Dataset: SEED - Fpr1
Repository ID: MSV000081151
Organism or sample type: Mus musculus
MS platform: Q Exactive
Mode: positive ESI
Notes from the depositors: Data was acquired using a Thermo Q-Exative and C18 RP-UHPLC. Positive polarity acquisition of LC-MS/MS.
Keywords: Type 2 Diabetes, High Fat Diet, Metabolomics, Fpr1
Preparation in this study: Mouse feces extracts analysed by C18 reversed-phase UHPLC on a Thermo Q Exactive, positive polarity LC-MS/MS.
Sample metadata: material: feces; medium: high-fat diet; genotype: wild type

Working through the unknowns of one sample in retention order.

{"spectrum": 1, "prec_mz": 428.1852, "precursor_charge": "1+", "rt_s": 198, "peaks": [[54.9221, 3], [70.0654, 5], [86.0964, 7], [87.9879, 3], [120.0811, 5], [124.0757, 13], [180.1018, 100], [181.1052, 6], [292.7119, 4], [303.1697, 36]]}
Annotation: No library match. Candidate ion formulas, none certain: C19H30N3O6S+ (score 0.32, explains 84%). Fragments with one fitting formula: 124.0757 C7H10NO+, 86.0964 C5H12N+.

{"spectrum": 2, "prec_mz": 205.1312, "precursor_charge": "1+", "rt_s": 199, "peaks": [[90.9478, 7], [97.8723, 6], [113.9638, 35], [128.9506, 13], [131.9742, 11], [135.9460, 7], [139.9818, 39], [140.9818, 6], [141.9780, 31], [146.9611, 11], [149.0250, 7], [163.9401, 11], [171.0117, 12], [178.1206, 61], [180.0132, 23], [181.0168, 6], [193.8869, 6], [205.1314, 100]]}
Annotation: Best ion formula, uncertain: C10H18N2NaO+. Some main peaks are unassigned, so the spectrum may be mixed.

{"spectrum": 3, "prec_mz": 228.2070, "precursor_charge": "1+", "rt_s": 200, "peaks": [[57.0339, 13, "C3H5O+"], [67.0545, 55, "C5H7+"], [72.0809, 6, "C4H10N+"], [81.0698, 6, "C6H9+"], [83.0856, 7, "C6H11+"], [95.0855, 6, "C7H11+"], [103.0388, 4], [109.1012, 100, "C8H13+"], [119.0853, 9, "C9H11+"], [124.0753, 5, "C7H10NO+"], [128.9511, 6], [137.0960, 4], [155.1065, 10], [163.9402, 12], [173.1172, 29], [181.9506, 6], [183.1483, 4], [206.0755, 10]]}
Annotation: Best ion formula, uncertain: C12H26N3O+. A better scan would help confirm this.

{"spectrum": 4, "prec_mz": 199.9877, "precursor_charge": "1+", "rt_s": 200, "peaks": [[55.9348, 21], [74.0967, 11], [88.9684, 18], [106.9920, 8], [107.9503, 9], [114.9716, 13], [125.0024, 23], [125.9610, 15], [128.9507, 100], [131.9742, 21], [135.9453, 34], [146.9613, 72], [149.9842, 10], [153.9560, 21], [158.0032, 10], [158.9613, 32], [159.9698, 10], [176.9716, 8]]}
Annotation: Reads as inorganic or metal-containing ion.

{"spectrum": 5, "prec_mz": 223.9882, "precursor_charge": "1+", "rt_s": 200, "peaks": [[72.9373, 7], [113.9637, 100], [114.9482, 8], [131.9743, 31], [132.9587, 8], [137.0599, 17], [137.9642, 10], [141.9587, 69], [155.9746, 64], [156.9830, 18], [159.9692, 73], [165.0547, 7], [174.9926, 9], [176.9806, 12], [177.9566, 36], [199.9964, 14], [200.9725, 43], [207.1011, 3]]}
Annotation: Reads as inorganic or metal-containing ion.

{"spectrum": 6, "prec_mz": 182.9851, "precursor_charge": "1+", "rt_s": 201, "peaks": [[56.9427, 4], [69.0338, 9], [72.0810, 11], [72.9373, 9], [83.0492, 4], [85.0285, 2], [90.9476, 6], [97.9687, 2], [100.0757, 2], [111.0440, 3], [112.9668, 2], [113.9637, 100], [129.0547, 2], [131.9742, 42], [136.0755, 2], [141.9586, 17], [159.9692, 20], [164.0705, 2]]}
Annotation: Reads as inorganic or metal-containing ion.

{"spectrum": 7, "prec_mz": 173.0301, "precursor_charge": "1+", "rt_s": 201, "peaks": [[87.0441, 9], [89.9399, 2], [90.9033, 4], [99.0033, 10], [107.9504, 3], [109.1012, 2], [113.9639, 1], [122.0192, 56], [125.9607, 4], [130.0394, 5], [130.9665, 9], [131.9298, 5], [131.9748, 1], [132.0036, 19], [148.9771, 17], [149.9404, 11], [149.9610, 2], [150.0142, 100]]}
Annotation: Reads as inorganic or metal-containing ion. A better scan would help confirm this.

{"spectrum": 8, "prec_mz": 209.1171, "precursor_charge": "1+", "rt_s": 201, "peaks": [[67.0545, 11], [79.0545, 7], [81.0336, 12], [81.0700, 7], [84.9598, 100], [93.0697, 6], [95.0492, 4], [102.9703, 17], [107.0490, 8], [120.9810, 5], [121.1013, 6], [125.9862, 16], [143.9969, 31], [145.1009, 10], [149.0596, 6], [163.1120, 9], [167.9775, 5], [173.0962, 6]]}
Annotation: Best ion formula, uncertain: C12H17O3+. Some main peaks are unassigned, so the spectrum may be mixed.

{"spectrum": 9, "prec_mz": 337.1755, "precursor_charge": "1+", "rt_s": 202, "peaks": [[98.9784, 2], [115.0177, 2], [124.0757, 18, "C7H10NO+"], [136.0758, 8, "C8H10NO+"], [163.7935, 2], [164.0707, 100, "C9H10NO2+"], [165.0735, 4], [182.0812, 91, "C9H12NO3+"], [183.0841, 3], [221.1512, 2], [325.9160, 2]]}
Annotation: Ion C17H25N2O5+, likely [M+H]+ of C17H24N2O5; structure open. A better scan would help confirm this.

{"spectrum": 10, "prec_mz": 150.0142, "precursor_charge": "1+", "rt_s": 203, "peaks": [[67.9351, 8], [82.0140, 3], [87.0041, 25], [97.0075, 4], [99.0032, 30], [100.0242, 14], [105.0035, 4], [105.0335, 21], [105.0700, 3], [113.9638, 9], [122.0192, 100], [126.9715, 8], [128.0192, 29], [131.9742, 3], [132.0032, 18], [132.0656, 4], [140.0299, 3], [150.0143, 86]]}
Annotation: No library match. Formula: undetermined. Losses from the precursor: H2O to 132.0032, CO to 122.0192.

{"spectrum": 11, "prec_mz": 251.1208, "precursor_charge": "1+", "rt_s": 205, "peaks": [[55.0547, 4], [56.9653, 6], [59.0496, 9, "C3H7O+"], [80.9480, 5], [89.0420, 8, "C4H9S+"], [93.0699, 5, "C7H9+"], [120.0808, 62, "C8H10N+"], [139.1543, 4], [146.0599, 41, "C9H8NO+"], [175.0871, 46, "C10H11N2O+ (loss of C3H8S)"], [202.0931, 5], [203.1179, 84, "C12H15N2O+ (loss of CH4S)"], [207.0834, 9, "C12H15OS+ (loss of CH4N2)"], [228.9126, 5], [229.0748, 100], [232.9291, 5], [247.0863, 37], [251.1217, 61, "precursor"]]}
Annotation: Best ion formula, uncertain: C13H19N2OS+.

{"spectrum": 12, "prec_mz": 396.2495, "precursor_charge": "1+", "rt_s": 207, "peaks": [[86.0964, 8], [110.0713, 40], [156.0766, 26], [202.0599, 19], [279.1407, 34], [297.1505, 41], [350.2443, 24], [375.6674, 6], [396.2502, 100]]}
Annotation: Ion C20H34N3O5+, likely [M+H]+ of C20H33N3O5; structure open.

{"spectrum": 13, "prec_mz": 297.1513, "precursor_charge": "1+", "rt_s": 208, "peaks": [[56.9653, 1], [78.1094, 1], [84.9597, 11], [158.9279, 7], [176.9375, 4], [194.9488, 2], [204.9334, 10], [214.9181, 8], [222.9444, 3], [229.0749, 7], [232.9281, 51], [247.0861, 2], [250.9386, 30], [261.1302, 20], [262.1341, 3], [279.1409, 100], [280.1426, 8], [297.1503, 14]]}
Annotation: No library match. Formula: undetermined. Losses from the precursor: H2O to 279.1409, 2 H2O to 261.1302.

{"spectrum": 14, "prec_mz": 285.1692, "precursor_charge": "1+", "rt_s": 209, "peaks": [[81.0335, 100, "C5H5O+"], [83.0856, 42, "C6H11+"], [91.0544, 6, "C7H7+"], [95.0491, 35, "C6H7O+"], [109.0650, 5, "C7H9O+"], [111.0805, 6, "C7H11O+"], [119.0856, 10, "C9H11+"], [129.0699, 9, "C10H9+"], [131.0851, 8, "C10H11+"], [147.1174, 8, "C11H15+"], [157.1013, 11, "C12H13+"], [165.0186, 6], [175.1117, 27, "C12H15O+"], [183.0293, 8], [193.1224, 67, "C12H17O2+ (loss of C3H8O3)"], [194.1252, 7], [241.1268, 11], [267.1597, 22, "C15H23O4+ (loss of H2O)"]]}
Annotation: Composition C15H25O5+; not identified further. A better scan would help confirm this.
Ranked candidates for C15H24O5 [M+H]+: O=C(CCCCCCCc1ccco1)OCC(O)CO (in silico): 0.09; CCC=CCC1C(=O)CCC1CC(=O)OCC(O)CO: 0.08; something else: 0.83

{"spectrum": 15, "prec_mz": 345.2063, "precursor_charge": "1+", "rt_s": 209, "peaks": [[105.0698, 8, "C8H9+"], [123.0808, 9, "C8H11O+"], [147.1164, 10, "C11H15+"], [149.0959, 7, "C10H13O+"], [159.1167, 55, "C12H15+"], [161.0960, 35, "C11H13O+"], [161.1324, 63, "C12H17+"], [187.1116, 18, "C13H15O+"], [232.1093, 19, "C14H16O3+•"], [265.0888, 37], [269.1896, 100, "C19H25O+ (loss of C2H4O3)"], [270.1946, 31], [271.2037, 17], [281.1880, 19], [299.2012, 37, "C20H27O2+ (loss of CH2O2)"], [311.0954, 36], [327.1953, 8, "C21H27O3+ (loss of H2O)"], [345.2042, 29, "precursor"]]}
Annotation: Best ion formula, uncertain: C21H29O4+. Another ion of the same compound would help confirm this.

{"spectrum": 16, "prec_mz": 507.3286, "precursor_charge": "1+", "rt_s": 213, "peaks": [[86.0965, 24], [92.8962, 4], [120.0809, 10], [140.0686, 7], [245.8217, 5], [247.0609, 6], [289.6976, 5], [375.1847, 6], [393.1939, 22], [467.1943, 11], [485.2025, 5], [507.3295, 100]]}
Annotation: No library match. Formula: undetermined. Fragments with one fitting formula: 120.0809 C8H10N+, 86.0965 C5H12N+. Often a marker: 120.0809 (phenylalanine immonium), 86.0965 (leucine or isoleucine immonium); isomers are possible.

{"spectrum": 17, "prec_mz": 400.2693, "precursor_charge": "1+", "rt_s": 214, "peaks": [[133.1011, 7, "C10H13+"], [145.1010, 9, "C11H13+"], [147.1170, 12, "C11H15+"], [159.1172, 15, "C12H15+"], [161.1323, 32, "C12H17+"], [233.1178, 8], [253.1947, 52, "C19H25+"], [254.2021, 46, "C19H26+•"], [265.1935, 9], [271.2051, 48, "C19H27O+"], [272.2108, 7], [273.2206, 7, "C19H29O+"], [283.2043, 15, "C20H27O+"], [311.1994, 13, "C21H27O2+ (loss of H11NO4)"], [329.2106, 100, "C21H29O3+ (loss of H9NO3)"], [330.2137, 13], [347.2215, 51, "C21H31O4+ (loss of 2 H2O + NH3)"], [348.2245, 7]]}
Annotation: [M+NH4]+ of C21H34O6; a weak lead is CC12CCC(O)CC1CCC1C2C(O)CC2(C)C1CCC2(O)C(O)C(=O)O or something close to it.
Ranked candidates for C21H34O6 [M+NH4]+: CC12CCC(O)CC1CCC1C2C(O)CC2(C)C1CCC2(O)C(O)C(=O)O: 0.37; something else: 0.63

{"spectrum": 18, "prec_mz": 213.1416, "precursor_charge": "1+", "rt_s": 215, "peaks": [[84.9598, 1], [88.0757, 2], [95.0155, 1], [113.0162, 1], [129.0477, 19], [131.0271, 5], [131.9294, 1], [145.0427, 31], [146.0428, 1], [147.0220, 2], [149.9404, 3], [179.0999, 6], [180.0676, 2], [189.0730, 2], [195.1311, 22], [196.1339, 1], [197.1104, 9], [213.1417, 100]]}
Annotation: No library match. Formula: undetermined. Losses from the precursor: H2O to 195.1311.

{"spectrum": 19, "prec_mz": 468.2491, "precursor_charge": "1+", "rt_s": 216, "peaks": [[71.0930, 3], [91.0394, 3], [110.0711, 5, "C5H8N3+"], [113.1075, 5, "C6H13N2+"], [121.0888, 3], [128.8581, 3], [136.0754, 6, "C8H10NO+"], [140.0679, 15], [156.0770, 11, "C6H10N3O2+"], [187.0733, 3], [212.1500, 3], [285.1576, 7], [343.1662, 20, "C19H23N2O4+"], [344.1729, 100, "C19H24N2O4+•"], [345.1779, 11], [468.2475, 31, "precursor"]]}
Annotation: Best ion formula, uncertain: C26H34N3O5+. May be an in-source fragment.

{"spectrum": 20, "prec_mz": 329.2097, "precursor_charge": "1+", "rt_s": 217, "peaks": [[81.0702, 30, "C6H9+"], [93.0698, 13, "C7H9+"], [107.0852, 18, "C8H11+"], [108.0442, 68], [121.1010, 16, "C9H13+"], [135.1161, 14, "C10H15+"], [145.1009, 37, "C11H13+"], [147.1162, 18, "C11H15+"], [156.0115, 57], [156.0767, 52], [159.1166, 39, "C12H15+"], [233.1173, 14, "C14H17O3+ (loss of C7H12)"], [253.1952, 61, "C19H25+ (loss of C2H4O3)"], [254.2035, 91, "C19H26+•"], [265.1953, 17, "C20H25+ (loss of CH2O2 + H2O)"], [311.0805, 100], [311.2003, 35, "C21H27O2+ (loss of H2O)"], [329.2111, 99, "precursor"]]}
Annotation: Best ion formula, uncertain: C21H29O3+.

{"spectrum": 21, "prec_mz": 470.2635, "precursor_charge": "1+", "rt_s": 221, "peaks": [[59.9475, 6], [65.9347, 5], [83.0858, 8, "C6H11+"], [86.0961, 9, "C5H12N+"], [110.0716, 7, "C5H8N3+"], [120.0471, 7], [126.0913, 7, "C7H12NO+"], [159.1153, 6], [166.0859, 10, "C9H12NO2+"], [299.2936, 7], [301.1536, 70, "C17H21N2O3+"], [344.1736, 8], [345.1440, 27, "C18H21N2O5+"], [345.1813, 84, "C19H25N2O4+"], [346.1821, 10], [470.2650, 100, "precursor"]]}
Annotation: Best ion formula, uncertain: C26H36N3O5+. May be an in-source fragment.

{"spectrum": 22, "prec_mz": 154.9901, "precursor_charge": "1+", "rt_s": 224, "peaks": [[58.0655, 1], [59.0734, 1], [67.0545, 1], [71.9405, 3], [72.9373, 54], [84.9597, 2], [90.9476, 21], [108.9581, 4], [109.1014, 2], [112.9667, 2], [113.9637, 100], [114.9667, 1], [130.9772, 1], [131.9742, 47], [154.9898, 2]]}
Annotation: Reads as inorganic or metal-containing ion.

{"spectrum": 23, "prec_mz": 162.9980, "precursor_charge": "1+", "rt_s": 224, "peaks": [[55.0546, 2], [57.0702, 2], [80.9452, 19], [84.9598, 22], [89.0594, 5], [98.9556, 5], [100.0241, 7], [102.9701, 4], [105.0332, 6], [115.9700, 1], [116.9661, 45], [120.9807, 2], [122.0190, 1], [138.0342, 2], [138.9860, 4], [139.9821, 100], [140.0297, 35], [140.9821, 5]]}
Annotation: Reads as inorganic or metal-containing ion.

{"spectrum": 24, "prec_mz": 412.2361, "precursor_charge": "1+", "rt_s": 226, "peaks": [[67.0545, 39, "C5H7+"], [71.0857, 32, "C5H11+"], [81.0700, 57, "C6H9+"], [95.0856, 53, "C7H11+"], [99.0805, 38, "C6H11O+"], [107.0856, 13, "C8H11+"], [109.1012, 19, "C8H13+"], [123.1167, 16, "C9H15+"], [125.0963, 15, "C8H13O+"], [133.1011, 21, "C10H13+"], [137.1323, 22, "C10H17+"], [151.1118, 27, "C10H15O+"], [161.1320, 29, "C12H17+"], [179.1432, 27, "C12H19O+"], [189.1124, 23, "C9H17O4+"], [277.2160, 77], [279.2312, 100], [295.2258, 18]]}
Annotation: Ion C18H38NO7S+, likely [M+NH4]+ of C18H34O7S; structure open.

{"spectrum": 25, "prec_mz": 346.2589, "precursor_charge": "1+", "rt_s": 226, "peaks": [[60.0448, 100], [80.9478, 3], [97.1008, 3], [99.0802, 5, "C6H11O+"], [139.1115, 3], [142.1229, 13], [155.1063, 5, "C9H15O2+"], [160.1331, 11, "C8H18NO2+"], [173.1173, 7, "C9H17O3+"], [180.1016, 3], [196.1330, 8], [211.1323, 4], [213.9055, 2], [214.1427, 3], [232.1545, 7, "C11H22NO4+"], [275.1987, 2], [293.2104, 3], [346.2584, 24, "precursor"]]}
Annotation: Composition C18H36NO5+; not identified further. A better scan would help confirm this.
